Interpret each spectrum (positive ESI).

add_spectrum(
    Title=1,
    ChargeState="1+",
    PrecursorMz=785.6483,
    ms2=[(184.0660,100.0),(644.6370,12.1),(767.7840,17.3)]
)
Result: Composition C45H90N2O6P+; not identified further. A better scan would help confirm this. RT 3559 s.

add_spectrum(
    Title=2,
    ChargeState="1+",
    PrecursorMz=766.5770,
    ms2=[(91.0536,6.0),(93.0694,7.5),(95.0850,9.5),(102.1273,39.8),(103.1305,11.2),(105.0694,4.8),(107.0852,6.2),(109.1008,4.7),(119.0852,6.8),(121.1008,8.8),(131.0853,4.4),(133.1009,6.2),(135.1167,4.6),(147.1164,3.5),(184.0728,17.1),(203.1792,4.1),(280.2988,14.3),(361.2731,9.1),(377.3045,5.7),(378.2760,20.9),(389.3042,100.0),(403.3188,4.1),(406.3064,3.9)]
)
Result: Low-mass fragments fit 133.1009 C10H13+, 121.1008 C9H13+, 119.0852 C9H11+, 107.0852 C8H11+, 102.1273 C6H16N+, 95.0850 C7H11+, 93.0694 C7H9+, 91.0536 C7H7+. Formula: undetermined. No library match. RT 3566 s.

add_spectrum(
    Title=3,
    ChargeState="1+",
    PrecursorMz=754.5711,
    ms2=[(266.3352,3.8),(364.3187,100.0,"C23H42NO2+"),(390.3704,6.7,"C26H48NO+"),(391.3869,42.8),(392.3138,23.8,"C24H42NO3+"),(613.6066,8.8),(736.6706,19.9)]
)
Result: Composition C43H81NO7P+; not identified further. Class: Glycerophospholipids. A better scan would help confirm this. (p = 0.98). RT 3586 s.

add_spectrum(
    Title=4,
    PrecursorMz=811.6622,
    ms2=[(184.0489,100.0),(670.6844,10.5,"C46H88NO+"),(751.6182,14.6,"C45H86NO5P+•"),(752.6227,9.6),(793.7531,19.7)]
)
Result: Tentatively the lipid SM 42:3;O2 (C47H91N2O6P, [M+H]+). A better scan would help confirm this. (p = 0.68). RT 3594 s.

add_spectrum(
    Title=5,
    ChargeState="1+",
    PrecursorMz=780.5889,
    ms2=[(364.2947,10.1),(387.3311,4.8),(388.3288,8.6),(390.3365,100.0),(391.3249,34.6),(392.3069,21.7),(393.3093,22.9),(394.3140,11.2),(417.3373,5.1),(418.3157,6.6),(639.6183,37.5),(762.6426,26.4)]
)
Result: Best ion formula, uncertain: C45H83NO7P+. A better scan would help confirm this. RT 3599 s.

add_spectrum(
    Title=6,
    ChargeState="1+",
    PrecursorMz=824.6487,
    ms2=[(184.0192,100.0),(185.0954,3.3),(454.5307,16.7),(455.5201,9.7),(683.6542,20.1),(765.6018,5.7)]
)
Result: Best ion formula, uncertain: C48H91NO7P+. A better scan would help confirm this. Much of the strong signal is not assigned to this ion. RT 3606 s.

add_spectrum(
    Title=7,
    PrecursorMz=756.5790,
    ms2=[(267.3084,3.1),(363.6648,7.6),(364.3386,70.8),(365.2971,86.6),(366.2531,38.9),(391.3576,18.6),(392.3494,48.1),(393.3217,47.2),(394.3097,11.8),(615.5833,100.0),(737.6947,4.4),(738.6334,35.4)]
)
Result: Ranked ion formulas (unconfirmed): C43H84NO5P2+, score 0.21. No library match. RT 3607 s.

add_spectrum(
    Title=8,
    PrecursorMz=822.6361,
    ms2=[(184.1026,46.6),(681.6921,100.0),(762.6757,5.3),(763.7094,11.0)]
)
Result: Best ion formula, uncertain: C48H89NO7P+. A better scan would help confirm this. Much of the strong signal is not assigned to this ion. RT 3609 s.

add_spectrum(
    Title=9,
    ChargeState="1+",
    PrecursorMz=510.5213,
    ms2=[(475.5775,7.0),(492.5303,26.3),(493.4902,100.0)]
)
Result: Best ion formula, uncertain: C33H68NO2+. A better scan would help confirm this. RT 3612 s.

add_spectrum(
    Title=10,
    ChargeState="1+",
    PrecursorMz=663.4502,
    ms2=[(439.2021,13.4,"C26H32O4P+"),(495.2643,100.0,"C30H40O4P+"),(551.3273,74.6,"C34H48O4P+"),(607.3898,21.0,"C38H56O4P+ (C4H8 lost)")]
)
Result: [M+H]+ of C42H63O4P; probably Tris(2,4-di-tert-butylphenyl)phosphate, CC(C)(C)c1ccc(OP(=O)(Oc2ccc(C(C)(C)C)cc2C(C)(C)C)Oc2ccc(C(C)(C)C)cc2C(C)(C)C)c(C(C)(C)C)c1 or a near isomer. Class: Organic phosphoric acids and derivatives. (p = 0.75). RT 3613 s.
Structure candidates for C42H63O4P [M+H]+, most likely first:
- Tris(2,4-di-tert-butylphenyl)phosphate, CC(C)(C)c1ccc(OP(=O)(Oc2ccc(C(C)(C)C)cc2C(C)(C)C)Oc2ccc(C(C)(C)C)cc2C(C)(C)C)c(C(C)(C)C)c1: 40%
- tris(3,5-ditert-butylphenyl) phosphate, CC(C)(C)c1cc(OP(=O)(Oc2cc(C(C)(C)C)cc(C(C)(C)C)c2)Oc2cc(C(C)(C)C)cc(C(C)(C)C)c2)cc(C(C)(C)C)c1: 4%
- other: 56%

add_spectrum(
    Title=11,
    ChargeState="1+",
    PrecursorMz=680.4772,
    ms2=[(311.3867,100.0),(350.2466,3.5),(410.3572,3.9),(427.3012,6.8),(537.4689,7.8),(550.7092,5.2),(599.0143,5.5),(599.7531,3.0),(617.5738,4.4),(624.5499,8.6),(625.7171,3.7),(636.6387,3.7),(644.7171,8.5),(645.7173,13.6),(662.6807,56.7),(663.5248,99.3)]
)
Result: Best ion formula, uncertain: C42H67NO4P+. Another ion of the same compound would help confirm this. Much of the strong signal is not assigned to this ion. RT 3614 s.

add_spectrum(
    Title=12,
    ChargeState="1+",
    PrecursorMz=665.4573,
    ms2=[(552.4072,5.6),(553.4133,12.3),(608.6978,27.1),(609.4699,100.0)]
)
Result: Composition C42H64O4P+; not identified further. The selected precursor is its M+2 isotope peak. RT 3615 s.

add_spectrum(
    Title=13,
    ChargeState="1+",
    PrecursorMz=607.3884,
    ms2=[(327.0767,3.3),(383.1395,23.5,"C22H24O4P+"),(439.2018,75.4,"C26H32O4P+"),(495.2642,100.0,"C30H40O4P+"),(551.3273,6.7,"C34H48O4P+ (C4H8 lost)")]
)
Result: C38H56O4P+; most likely C38H55O4P as [M+H]+. No structure assigned. Class: Organic phosphoric acids and derivatives. (p = 0.88). RT 3615 s.
Structure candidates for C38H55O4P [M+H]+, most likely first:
- CC(C)(C)c1ccc(OP(=O)(Oc2ccc(C(C)(C)C)cc2C(C)(C)C)Oc2ccc(C(C)(C)C)cc2C(C)(C)C)cc1 (in silico): 16%
- (2-tert-butylphenyl) bis(2,4-ditert-butylphenyl) phosphate, CC(C)(C)c1ccc(OP(=O)(Oc2ccccc2C(C)(C)C)Oc2ccc(C(C)(C)C)cc2C(C)(C)C)c(C(C)(C)C)c1: 4%
- other: 80%

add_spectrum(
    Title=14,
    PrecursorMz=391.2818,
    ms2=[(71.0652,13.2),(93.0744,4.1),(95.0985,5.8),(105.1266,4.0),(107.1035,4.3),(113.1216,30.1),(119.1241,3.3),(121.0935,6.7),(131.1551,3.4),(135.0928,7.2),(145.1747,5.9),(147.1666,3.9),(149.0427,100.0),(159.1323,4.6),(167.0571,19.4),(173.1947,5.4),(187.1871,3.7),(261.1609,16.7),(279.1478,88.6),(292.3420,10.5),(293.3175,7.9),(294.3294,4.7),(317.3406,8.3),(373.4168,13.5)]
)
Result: Best ion formula, uncertain: C24H39O4+. A better scan would help confirm this. Much of the strong signal is not assigned to this ion. RT 3620 s.

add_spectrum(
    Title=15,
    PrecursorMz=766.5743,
    ms2=[(361.2836,22.7,"C20H42O3P+"),(378.2554,8.7),(389.2996,3.9),(392.3522,6.7,"C25H46NO2+"),(406.3080,100.0),(406.9211,3.4),(625.5430,8.5),(748.6371,19.2)]
)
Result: Best ion formula, uncertain: C44H81NO7P+. (p = 0.73). RT 3628 s.

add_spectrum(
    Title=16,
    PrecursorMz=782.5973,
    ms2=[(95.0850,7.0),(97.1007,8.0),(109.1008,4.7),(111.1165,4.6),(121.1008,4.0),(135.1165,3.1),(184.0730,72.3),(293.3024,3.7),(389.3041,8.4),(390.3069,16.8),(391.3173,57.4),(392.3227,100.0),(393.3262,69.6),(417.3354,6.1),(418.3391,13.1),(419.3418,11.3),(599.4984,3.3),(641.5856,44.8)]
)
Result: Low-mass fragments fit 97.1007 C7H13+, 95.0850 C7H11+. Formula: undetermined. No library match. RT 3628 s.

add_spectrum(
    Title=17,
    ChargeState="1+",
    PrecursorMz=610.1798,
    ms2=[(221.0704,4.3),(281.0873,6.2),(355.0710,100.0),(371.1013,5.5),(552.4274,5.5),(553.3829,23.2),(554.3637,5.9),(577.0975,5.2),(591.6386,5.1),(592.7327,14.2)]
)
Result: Reads as siloxane background ion. A better scan would help confirm this. (p = 0.93). RT 3630 s.

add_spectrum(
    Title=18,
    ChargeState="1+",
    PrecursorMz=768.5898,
    ms2=[(184.0797,10.2),(266.3068,3.1),(280.2626,3.1),(363.4443,3.4),(364.2615,63.9),(378.2560,100.0),(379.2930,9.5),(390.2756,26.4,"C20H41NO4P+"),(391.3076,38.4,"C24H41NO3+•"),(392.2770,5.2,"C23H38NO4+"),(404.2676,5.2),(405.3353,28.3,"C26H45O3+"),(406.2773,9.9),(627.5834,64.6,"C39H80O3P+"),(709.5327,14.1),(725.5622,5.3),(750.6205,37.5)]
)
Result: Best ion formula, uncertain: C44H83NO7P+. Class: Glycerophospholipids. A better scan would help confirm this. (p = 0.82). RT 3656 s.

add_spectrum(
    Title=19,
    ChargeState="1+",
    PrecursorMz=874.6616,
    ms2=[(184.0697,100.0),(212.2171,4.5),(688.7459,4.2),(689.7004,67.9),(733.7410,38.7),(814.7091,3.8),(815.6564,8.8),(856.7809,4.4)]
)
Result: Best ion formula, uncertain: C52H93NO7P+. A better scan would help confirm this. RT 3657 s.

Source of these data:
Species: Homo sapiens
MS platform: LTQ Orbitrap Velos
Preparation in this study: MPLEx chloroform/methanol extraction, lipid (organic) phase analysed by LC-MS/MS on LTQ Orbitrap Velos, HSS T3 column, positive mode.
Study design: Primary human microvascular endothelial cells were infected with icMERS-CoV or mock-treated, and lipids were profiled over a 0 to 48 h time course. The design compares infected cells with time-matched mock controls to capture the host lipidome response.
Run details: method: lipidomics, positive mode, HSS T3 column, LTQ Orbitrap Velos; treatment: icMERS-CoV infection; extract: MPLEx chloroform phase (lipids); time: 12 h; material: primary human microvascular endothelial cells
Dataset: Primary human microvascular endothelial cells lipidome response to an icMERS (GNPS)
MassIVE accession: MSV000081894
